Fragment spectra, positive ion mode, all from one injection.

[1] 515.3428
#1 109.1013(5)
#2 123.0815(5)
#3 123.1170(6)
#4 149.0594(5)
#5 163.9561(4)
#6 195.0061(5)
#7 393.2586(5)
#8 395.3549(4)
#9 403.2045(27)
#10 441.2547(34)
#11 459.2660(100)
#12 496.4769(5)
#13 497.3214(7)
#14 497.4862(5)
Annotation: By mass alone: 123.1170 C9H15+, 109.1013 C8H13+. Elutes at 1906 s.

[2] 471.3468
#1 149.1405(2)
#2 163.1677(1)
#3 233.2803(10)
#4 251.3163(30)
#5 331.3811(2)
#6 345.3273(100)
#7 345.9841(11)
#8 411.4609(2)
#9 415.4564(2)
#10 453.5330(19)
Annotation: Ion formula C30H47O4+; adduct and structure open. This scan alone may not settle the call. Some main peaks are unassigned, so the spectrum may be mixed. Elutes at 1959 s.

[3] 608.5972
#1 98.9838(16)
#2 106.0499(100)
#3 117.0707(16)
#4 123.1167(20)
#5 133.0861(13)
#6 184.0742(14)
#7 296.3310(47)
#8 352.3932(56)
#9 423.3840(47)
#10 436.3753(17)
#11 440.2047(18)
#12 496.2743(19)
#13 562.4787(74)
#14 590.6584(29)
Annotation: Tentative composition C39H78NO3+. Elutes at 1925 s.

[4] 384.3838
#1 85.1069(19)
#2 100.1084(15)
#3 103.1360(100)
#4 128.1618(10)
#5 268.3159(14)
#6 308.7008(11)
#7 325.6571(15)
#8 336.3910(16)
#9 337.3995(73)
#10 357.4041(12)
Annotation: Tentative composition C24H50NO2+. Some main peaks are unassigned, so the spectrum may be mixed. Elutes at 1961 s.

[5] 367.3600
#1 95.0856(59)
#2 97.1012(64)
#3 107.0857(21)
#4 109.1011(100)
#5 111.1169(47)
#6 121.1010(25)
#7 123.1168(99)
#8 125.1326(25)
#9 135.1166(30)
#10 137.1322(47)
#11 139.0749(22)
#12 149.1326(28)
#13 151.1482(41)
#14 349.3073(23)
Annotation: By mass alone: 123.1168 C9H15+, 109.1011 C8H13+, 97.1012 C7H13+. Elutes at 1885 s.

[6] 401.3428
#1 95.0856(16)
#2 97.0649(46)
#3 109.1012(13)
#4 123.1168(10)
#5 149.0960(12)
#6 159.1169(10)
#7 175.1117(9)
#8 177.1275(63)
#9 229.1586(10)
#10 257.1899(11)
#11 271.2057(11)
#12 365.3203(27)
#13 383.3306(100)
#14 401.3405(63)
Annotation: Tentatively 7-alpha-hydroxy-4-cholesten-3-one, CC(C)CCCC(C)C1CCC2C3C(O)CC4=CC(=O)CCC4(C)C3CCC12C (C27H44O2, [M+H]+). Elutes at 1941 s.
Candidates for C27H44O2 [M+H]+, with the chance of each: 7-alpha-hydroxy-4-cholesten-3-one, CC(C)CCCC(C)C1CCC2C3C(O)CC4=CC(=O)CCC4(C)C3CCC12C (0.52) | CC(C)CCCC(C)C1CC(O)C2C3CC=C4CC(=O)CCC4(C)C3CCC12C (0.07) | CC(C)CCCC(C)C1CCC2C3CCC4=CC(=O)CCC4(C)C3C(O)CC12C (0.05) | CC(C)CCCC(C)C1CCC2C3CC(O)C4=CC(=O)CCC4(C)C3CCC12C (0.05) | alfacalcidol, C=C1C(=CC=C2CCCC3(C)C2CCC3C(C)CCCC(C)C)CC(O)CC1O (0.04) | not listed (0.27)

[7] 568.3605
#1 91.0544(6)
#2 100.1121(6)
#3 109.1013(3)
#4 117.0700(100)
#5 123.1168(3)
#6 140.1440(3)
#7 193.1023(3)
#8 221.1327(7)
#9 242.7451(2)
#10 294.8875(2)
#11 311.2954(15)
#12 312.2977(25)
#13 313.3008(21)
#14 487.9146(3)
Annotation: By mass alone: 117.0700 C9H9+, 100.1121 C6H14N+, 91.0544 C7H7+. Elutes at 1905 s.

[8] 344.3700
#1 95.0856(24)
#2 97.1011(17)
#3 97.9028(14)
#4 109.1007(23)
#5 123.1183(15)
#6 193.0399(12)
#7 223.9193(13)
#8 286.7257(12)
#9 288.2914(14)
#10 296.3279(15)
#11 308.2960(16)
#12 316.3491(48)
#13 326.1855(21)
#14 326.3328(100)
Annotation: By mass alone: 109.1007 C8H13+, 97.1011 C7H13+, 95.0856 C7H11+. Elutes at 1940 s.

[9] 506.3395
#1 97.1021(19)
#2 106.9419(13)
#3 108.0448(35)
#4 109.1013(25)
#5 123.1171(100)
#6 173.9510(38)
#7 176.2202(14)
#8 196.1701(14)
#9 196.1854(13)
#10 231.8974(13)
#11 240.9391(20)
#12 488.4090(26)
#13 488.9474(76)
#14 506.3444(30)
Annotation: By mass alone: 123.1171 C9H15+, 109.1013 C8H13+, 108.0448 C6H6NO+. Elutes at 1990 s.

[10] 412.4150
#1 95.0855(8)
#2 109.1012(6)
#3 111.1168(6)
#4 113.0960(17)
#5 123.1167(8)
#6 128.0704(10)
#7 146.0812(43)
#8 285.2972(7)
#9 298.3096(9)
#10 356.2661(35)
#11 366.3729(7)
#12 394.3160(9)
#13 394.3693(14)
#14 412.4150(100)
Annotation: Mass differences fit C2H6O to 366.3729. Tentative composition C26H54NO2+. This scan alone may not settle the call. Elutes at 1915 s.

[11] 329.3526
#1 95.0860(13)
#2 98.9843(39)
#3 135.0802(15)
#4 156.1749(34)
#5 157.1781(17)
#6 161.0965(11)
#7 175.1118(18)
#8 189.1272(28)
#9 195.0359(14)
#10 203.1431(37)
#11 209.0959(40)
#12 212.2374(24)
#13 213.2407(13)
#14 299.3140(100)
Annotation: By mass alone: 156.1749 C10H22N+, 95.0860 C7H11+. Elutes at 1914 s.

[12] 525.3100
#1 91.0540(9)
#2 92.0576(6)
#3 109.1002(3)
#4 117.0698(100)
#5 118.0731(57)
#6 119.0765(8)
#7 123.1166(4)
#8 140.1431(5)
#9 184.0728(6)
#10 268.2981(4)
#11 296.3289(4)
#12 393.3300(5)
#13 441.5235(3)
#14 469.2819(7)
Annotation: By mass alone: 117.0698 C9H9+, 91.0540 C7H7+. Elutes at 1882 s.

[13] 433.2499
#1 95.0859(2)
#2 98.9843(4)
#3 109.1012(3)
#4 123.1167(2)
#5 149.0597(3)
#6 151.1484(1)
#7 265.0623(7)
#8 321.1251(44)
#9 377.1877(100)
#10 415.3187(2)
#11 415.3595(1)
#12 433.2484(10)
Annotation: Mass differences fit C4H8 to 377.1877. Likely formula C25H37O4P ([M+H]+, ion C25H38O4P+). Elutes at 1988 s.

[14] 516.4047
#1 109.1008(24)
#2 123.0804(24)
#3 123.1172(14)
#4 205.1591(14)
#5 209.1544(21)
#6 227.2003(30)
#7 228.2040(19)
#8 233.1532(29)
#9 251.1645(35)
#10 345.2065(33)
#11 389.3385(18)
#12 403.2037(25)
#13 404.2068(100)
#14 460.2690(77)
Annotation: By mass alone: 123.1172 C9H15+, 109.1008 C8H13+. Elutes at 1971 s.

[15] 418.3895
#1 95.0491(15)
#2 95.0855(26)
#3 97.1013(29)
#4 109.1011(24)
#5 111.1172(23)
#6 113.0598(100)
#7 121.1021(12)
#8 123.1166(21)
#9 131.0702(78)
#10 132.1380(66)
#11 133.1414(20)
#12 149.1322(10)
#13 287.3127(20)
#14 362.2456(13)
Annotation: By mass alone: 132.1380 C7H18NO+, 97.1013 C7H13+, 95.0855 C7H11+. Ranked ion formulas (unconfirmed): C24H52NO4+, score 0.57. Elutes at 1918 s.

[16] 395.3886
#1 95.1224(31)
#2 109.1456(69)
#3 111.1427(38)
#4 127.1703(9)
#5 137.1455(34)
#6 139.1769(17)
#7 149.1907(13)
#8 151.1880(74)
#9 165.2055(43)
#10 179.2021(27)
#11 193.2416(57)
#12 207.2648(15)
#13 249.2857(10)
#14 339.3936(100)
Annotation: Ion formula C26H51O2+; adduct and structure open. This scan alone may not settle the call. Some main peaks are unassigned, so the spectrum may be mixed. Elutes at 1913 s.

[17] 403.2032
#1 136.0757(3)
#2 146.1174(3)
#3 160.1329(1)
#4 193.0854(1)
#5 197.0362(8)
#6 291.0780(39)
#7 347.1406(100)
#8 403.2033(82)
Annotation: Mass differences fit C4H8 to 347.1406. Tentative composition C23H32O4P+. Elutes at 1993 s.
Candidates for C23H31O4P [M+H]+, with the chance of each: Cc1cc2c(c(C(C)(C)C)c1)OP(=O)(O)Oc1c(cc(C)cc1C(C)(C)C)C2 (0.16) | not listed (0.84)

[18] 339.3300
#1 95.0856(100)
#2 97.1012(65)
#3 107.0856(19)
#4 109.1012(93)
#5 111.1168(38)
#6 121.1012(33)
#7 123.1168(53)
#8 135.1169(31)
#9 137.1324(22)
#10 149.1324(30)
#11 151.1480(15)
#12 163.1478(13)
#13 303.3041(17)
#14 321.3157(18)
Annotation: By mass alone: 109.1012 C8H13+, 97.1012 C7H13+, 95.0856 C7H11+. Elutes at 1954 s.

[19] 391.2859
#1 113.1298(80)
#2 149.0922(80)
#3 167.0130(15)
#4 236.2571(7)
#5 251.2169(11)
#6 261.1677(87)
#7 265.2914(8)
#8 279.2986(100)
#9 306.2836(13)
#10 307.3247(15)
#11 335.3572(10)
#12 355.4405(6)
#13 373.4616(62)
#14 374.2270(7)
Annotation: Tentative composition C24H39O4+. This scan alone may not settle the call. Some main peaks are unassigned, so the spectrum may be mixed. Elutes at 1946 s.

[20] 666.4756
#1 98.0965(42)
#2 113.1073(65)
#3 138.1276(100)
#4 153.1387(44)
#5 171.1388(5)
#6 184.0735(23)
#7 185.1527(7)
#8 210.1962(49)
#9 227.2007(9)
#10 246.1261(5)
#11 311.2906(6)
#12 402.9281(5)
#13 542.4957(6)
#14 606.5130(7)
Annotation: By mass alone: 153.1387 C9H17N2+, 138.1276 C9H16N+, 113.1073 C6H13N2+. Elutes at 1883 s.

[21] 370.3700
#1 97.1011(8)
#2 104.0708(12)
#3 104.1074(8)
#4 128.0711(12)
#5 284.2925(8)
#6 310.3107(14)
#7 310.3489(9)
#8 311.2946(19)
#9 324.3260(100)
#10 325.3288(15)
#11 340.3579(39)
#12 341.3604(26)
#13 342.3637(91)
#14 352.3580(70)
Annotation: Tentative composition C23H48NO2+. Elutes at 1898 s.

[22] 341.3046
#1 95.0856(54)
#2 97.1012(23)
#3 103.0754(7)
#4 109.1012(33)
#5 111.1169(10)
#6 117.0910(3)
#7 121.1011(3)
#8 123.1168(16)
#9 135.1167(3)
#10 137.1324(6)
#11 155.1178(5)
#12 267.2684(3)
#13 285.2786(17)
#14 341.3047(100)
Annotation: Probably MG 18:0, C21H42O4, as [M+H-H2O]+. Elutes at 1930 s.

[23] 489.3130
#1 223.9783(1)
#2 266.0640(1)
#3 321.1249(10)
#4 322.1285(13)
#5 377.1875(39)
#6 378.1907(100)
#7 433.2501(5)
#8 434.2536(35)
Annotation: Ion formula C29H46O4P+; adduct and structure open. This scan alone may not settle the call. Some main peaks are unassigned, so the spectrum may be mixed. Elutes at 1977 s.

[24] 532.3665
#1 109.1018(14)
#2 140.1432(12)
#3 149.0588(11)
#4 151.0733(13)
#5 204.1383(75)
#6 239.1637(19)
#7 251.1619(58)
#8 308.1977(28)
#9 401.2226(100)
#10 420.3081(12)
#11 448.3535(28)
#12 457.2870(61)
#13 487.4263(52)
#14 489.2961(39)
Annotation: By mass alone: 140.1432 C9H18N+, 109.1018 C8H13+. Elutes at 1899 s.

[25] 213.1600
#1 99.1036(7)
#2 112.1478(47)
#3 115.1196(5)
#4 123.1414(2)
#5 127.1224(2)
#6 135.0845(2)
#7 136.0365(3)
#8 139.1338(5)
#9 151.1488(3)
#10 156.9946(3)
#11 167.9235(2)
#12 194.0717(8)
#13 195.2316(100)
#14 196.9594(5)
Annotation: Ion formula C11H21N2O2+; adduct and structure open. This scan alone may not settle the call. Some main peaks are unassigned, so the spectrum may be mixed. Elutes at 1962 s.

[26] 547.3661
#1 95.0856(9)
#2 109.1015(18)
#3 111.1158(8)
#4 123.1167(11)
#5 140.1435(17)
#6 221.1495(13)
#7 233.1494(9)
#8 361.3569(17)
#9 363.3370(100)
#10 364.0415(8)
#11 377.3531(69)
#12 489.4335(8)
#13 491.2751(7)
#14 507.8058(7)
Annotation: By mass alone: 140.1435 C9H18N+, 123.1167 C9H15+, 109.1015 C8H13+. Elutes at 1970 s.

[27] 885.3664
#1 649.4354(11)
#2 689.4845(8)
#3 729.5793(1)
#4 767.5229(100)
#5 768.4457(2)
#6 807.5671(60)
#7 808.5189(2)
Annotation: Tentative composition C53H59O8P2+. This scan alone may not settle the call. Some main peaks are unassigned, so the spectrum may be mixed. Elutes at 1930 s.

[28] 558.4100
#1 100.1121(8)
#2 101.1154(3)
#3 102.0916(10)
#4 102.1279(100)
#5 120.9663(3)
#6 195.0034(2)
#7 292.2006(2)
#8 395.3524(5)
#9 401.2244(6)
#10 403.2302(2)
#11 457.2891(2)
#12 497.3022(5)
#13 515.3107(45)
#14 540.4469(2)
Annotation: By mass alone: 102.1279 C6H16N+, 102.0916 C5H12NO+, 100.1121 C6H14N+. Elutes at 1895 s.

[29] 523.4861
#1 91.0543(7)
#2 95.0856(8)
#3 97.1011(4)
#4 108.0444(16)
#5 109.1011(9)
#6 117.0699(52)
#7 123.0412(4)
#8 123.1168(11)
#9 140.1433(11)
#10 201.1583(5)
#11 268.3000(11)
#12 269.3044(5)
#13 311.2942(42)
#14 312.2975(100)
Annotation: By mass alone: 140.1433 C9H18N+, 123.1168 C9H15+, 117.0699 C9H9+. Elutes at 1947 s.

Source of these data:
Organism: Homo sapiens
Instrument: LTQ Orbitrap Velos
Study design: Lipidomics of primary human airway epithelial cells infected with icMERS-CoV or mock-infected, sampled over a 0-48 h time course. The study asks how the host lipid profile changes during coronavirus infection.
Treatment: mock infection
Time: 48 h
Material: primary human airway epithelial cells
Method: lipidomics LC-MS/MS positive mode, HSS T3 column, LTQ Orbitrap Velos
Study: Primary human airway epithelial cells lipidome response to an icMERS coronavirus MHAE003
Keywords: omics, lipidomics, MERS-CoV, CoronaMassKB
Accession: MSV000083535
